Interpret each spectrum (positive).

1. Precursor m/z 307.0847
(95.0601 14) [C5H7N2+];(96.0689 17);(107.0603 14) [C6H7N2+];(108.0448 17) [C6H6NO+];(120.0456 19);(123.0794 47) [C6H9N3+•];(124.0859 61);(184.0040 26) [C5H4N4O2S+•];(186.0315 28) [C11H6O3+•];(204.0445 54) [C6H10N3O3S+];(213.1125 26) [C12H13N4+ (CH2O3S lost)];(214.0986 15) [C12H12N3O+ (CH3NO2S lost)];(241.1087 85) [C13H13N4O+ (H2O2S lost)];(307.0847 100) [C13H15N4O3S+ precursor]
[M+H]+ of C13H14N4O3S; best candidate, uncertain: Cc1cc(C)nc(NS(=O)(=O)c2ccc(NC=O)cc2)n1. Class: Benzene and substituted derivatives. Eluted at 2.6 min.
Chance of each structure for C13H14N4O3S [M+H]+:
Cc1cc(C)nc(NS(=O)(=O)c2ccc(NC=O)cc2)n1 (68%)
not listed (32%)

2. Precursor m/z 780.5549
(146.9819 15) [C2H5NaO4P+];(184.0735 100);(185.0745 3);(264.2783 4);(465.2386 4);(575.5053 15) [C37H67O4+];(576.5077 4);(577.5031 5);(597.4867 15);(598.4909 5);(721.4826 19);(722.4816 12);(780.5472 20) [C42H80NNaO8P+ precursor]
Best ion formula, uncertain: C42H80NNaO8P+. Class: Glycerophospholipids. Eluted at 8.5 min.

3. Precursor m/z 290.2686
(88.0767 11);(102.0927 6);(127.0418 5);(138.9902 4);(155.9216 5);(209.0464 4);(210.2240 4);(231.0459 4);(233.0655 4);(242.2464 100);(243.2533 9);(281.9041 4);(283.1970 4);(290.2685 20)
Best ion formula, uncertain: C16H36NO3+. A better scan would help confirm this. Eluted at 5.4 min.

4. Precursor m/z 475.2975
(129.1192 6);(134.1048 5);(167.0436 7);(189.0284 7);(201.0278 5);(251.0472 100) [C12H12O4P+];(269.0496 5);(302.0889 6);(307.1083 82) [C16H20O4P+];(308.1144 15);(357.3990 5);(363.1702 93) [C20H28O4P+];(364.1696 12);(419.2354 7) [C24H36O4P+ (C4H8 lost)]
C28H44O4P+; most likely C28H43O4P as [M+H]+. No structure assigned. Eluted at 8.2 min.
Chance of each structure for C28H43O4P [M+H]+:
bis(2,4-ditert-butylphenyl) hydrogen phosphate, CC(C)(C)c1ccc(OP(=O)(O)Oc2ccc(C(C)(C)C)cc2C(C)(C)C)c(C(C)(C)C)c1 (30%)
bis(2,6-ditert-butylphenyl) hydrogen phosphate, CC(C)(C)c1cccc(C(C)(C)C)c1OP(=O)(O)Oc1c(C(C)(C)C)cccc1C(C)(C)C (7%)
CC(C)(C)CC(C)(C)c1ccc(OP(=O)(O)Oc2ccc(C(C)(C)CC(C)(C)C)cc2)cc1 (4%)
bis(3,5-ditert-butylphenyl) hydrogen phosphate, CC(C)(C)c1cc(OP(=O)(O)Oc2cc(C(C)(C)C)cc(C(C)(C)C)c2)cc(C(C)(C)C)c1 (3%)
not listed (56%)

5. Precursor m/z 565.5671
(179.0019 3);(281.2936 14) [C18H37N2+];(282.2801 100) [C18H36NO+];(283.2819 13);(284.2841 4);(299.3047 15) [C18H39N2O+];(300.3134 3);(309.3267 14) [C20H41N2+];(310.3097 97) [C20H40NO+];(311.3152 28);(312.3279 4);(327.3355 13) [C20H43N2O+];(565.5640 6) [C36H73N2O2+ precursor]
[M+H]+ of C36H72N2O2; probably N-[2-(hexadecanoylamino)ethyl]octadecanamide, CCCCCCCCCCCCCCCCCC(=O)NCCNC(=O)CCCCCCCCCCCCCCC or a near isomer. Eluted at 9.7 min.
Chance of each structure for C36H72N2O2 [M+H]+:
N-[2-(hexadecanoylamino)ethyl]octadecanamide, CCCCCCCCCCCCCCCCCC(=O)NCCNC(=O)CCCCCCCCCCCCCCC (73%)
not listed (27%)

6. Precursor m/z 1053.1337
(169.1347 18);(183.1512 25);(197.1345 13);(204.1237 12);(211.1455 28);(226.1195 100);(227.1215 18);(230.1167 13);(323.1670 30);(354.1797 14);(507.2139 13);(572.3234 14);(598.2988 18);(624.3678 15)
No confident formula. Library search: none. Eluted at 5.2 min.

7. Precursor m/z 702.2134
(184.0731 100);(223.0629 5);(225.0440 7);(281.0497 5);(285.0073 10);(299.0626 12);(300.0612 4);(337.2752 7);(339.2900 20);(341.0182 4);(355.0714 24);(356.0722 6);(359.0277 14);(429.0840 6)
Reads as siloxane background ion. Eluted at 9.5 min.

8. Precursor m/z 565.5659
(146.1057 6);(148.9593 6);(195.0733 7);(281.2968 14);(282.2806 100) [C18H36NO+];(283.2827 26);(284.2882 6);(299.3082 11);(309.3272 9) [C20H41N2+];(310.3110 91) [C20H40NO+];(311.3177 11);(327.3355 18) [C20H43N2O+];(328.3424 7);(474.1585 5)
[M+H]+ of C36H72N2O2; probably N-[2-(hexadecanoylamino)ethyl]octadecanamide, CCCCCCCCCCCCCCCCCC(=O)NCCNC(=O)CCCCCCCCCCCCCCC or a near isomer. Eluted at 9.1 min.
Chance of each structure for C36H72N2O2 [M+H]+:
N-[2-(hexadecanoylamino)ethyl]octadecanamide, CCCCCCCCCCCCCCCCCC(=O)NCCNC(=O)CCCCCCCCCCCCCCC (72%)
not listed (28%)

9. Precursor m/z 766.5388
(120.9657 27);(164.0088 46);(184.0730 70);(339.2892 20) [C21H39O3+];(340.3012 11) [C24H38N+];(341.3062 43) [C21H41O3+];(439.2126 16) [C22H34NO6P+•];(603.5339 32) [C39H71O4+];(625.5151 100);(626.5367 25);(627.5341 33) [C41H71O4+];(628.5408 44);(723.4933 30) [C41H72O8P+ (C2H5N lost)];(766.5334 30) [C43H77NO8P+ precursor]
Best ion formula, uncertain: C43H77NO8P+. Class: Glycerophospholipids. Eluted at 8.9 min.

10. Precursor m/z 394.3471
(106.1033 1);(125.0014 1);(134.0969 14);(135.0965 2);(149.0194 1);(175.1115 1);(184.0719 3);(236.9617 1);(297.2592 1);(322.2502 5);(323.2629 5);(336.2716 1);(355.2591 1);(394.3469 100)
The ion is C28H44N+. A better scan would help confirm this. Eluted at 9.9 min.

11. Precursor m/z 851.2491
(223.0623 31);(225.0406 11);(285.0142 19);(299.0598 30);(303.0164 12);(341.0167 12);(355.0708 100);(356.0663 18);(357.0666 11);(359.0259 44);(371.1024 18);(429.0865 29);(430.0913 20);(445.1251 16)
Reads as siloxane background ion. Eluted at 10.4 min.

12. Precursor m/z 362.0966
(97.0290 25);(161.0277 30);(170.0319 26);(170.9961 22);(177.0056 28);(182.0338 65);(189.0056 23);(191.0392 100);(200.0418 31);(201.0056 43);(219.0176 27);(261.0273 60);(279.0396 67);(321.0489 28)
Precursor loses C6H12O6 to 182.0338. Low-mass fragments fit 97.0290 C5H5O2+. No confident formula. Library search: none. Eluted at 0.2 min.

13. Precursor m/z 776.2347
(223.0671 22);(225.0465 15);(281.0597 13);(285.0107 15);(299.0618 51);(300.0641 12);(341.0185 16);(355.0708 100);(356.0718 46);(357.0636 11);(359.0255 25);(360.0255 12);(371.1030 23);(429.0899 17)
Reads as siloxane background ion. Eluted at 10.0 min.

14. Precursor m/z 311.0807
(92.0507 9);(108.0445 39) [C6H6NO+];(141.0538 8) [C7H9O3+];(154.0609 14) [C6H8N3O2+ (piece *Nc1cc(OC)nc(OC)n1)];(155.0687 7);(156.0111 23) [C6H6NO2S+ (piece *S(=O)(=O)c1ccc(N)cc1)];(156.0764 100) [C6H10N3O2+ (piece *Nc1cc(OC)nc(OC)n1)];(157.0463 3);(157.0802 8);(173.0574 16) [C9H7N3O+•];(218.0229 11) [C6H8N3O4S+ (piece *S(=O)(=O)Nc1cc(OC)nc(OC)n1)];(230.0791 6);(245.1030 11) [C12H13N4O2+ (H2O2S lost)];(311.0811 14) [C12H15N4O4S+ precursor]
[M+H]+ of C12H14N4O4S, probably Sulfadimethoxine, COc1cc(NS(=O)(=O)c2ccc(N)cc2)nc(OC)n1. Class: Benzene and substituted derivatives. Eluted at 3.9 min.
Chance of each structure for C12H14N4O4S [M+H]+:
Sulfadimethoxine, COc1cc(NS(=O)(=O)c2ccc(N)cc2)nc(OC)n1 (78%)
sulphamoprine, COc1cc(OC)nc(NS(=O)(=O)c2ccc(N)cc2)n1 (9%)
Sulfadoxine, COc1ncnc(NS(=O)(=O)c2ccc(N)cc2)c1OC (5%)
not listed (8%)

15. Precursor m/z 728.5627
(107.0862 4);(125.0015 4);(184.0729 100);(185.0761 4);(294.3135 4);(337.2755 26) [C21H37O3+];(338.2729 7);(339.2885 11) [C21H39O3+];(392.2939 3);(589.5299 4)
Best ion formula, uncertain: C41H79NO7P+. A better scan would help confirm this. Eluted at 8.3 min.

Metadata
Mass spectrometer: maXis
Run type: blank
Method: positive ESI, C18 RP-UPLC, maXis Impact, methanol blank
